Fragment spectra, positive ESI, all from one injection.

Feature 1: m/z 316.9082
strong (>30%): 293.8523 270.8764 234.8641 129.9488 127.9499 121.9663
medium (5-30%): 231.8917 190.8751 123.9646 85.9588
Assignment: Likely inorganic or metal-containing ion. Estimated probability 0.65.

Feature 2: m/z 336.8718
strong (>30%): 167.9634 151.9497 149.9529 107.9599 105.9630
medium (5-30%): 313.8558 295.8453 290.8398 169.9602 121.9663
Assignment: Likely inorganic or metal-containing ion. Estimated probability 0.80.

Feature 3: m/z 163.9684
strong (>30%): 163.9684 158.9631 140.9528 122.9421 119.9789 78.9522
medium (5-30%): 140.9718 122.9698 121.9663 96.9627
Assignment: Likely inorganic or metal-containing ion. Estimated probability 0.80.

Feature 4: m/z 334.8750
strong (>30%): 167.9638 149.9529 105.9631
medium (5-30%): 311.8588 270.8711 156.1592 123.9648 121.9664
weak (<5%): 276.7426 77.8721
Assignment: Likely inorganic or metal-containing ion. Estimated probability 0.80.

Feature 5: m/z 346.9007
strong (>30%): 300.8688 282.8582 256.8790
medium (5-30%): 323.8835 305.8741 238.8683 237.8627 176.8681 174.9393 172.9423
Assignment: Likely inorganic or metal-containing ion. Estimated probability 0.80.

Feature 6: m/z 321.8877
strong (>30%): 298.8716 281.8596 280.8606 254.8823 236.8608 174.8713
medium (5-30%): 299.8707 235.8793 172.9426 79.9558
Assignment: Likely inorganic or metal-containing ion. Estimated probability 0.80.

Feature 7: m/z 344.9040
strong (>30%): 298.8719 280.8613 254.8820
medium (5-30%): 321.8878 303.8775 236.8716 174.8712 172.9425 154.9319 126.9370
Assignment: Likely inorganic or metal-containing ion. Estimated probability 0.80.

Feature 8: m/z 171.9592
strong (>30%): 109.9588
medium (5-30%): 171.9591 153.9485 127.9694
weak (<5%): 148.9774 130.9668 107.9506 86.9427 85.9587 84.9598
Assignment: Likely inorganic or metal-containing ion. Estimated probability 0.80.

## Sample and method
Mass spectrometer: Q Exactive
Preparation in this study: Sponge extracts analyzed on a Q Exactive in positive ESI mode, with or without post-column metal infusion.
Run details: method: positive mode, Fe/Cu/Zn infusion; material: sponge extract
Title: 06102022 QE pos-mode
Tags: sponge, metal, halogen
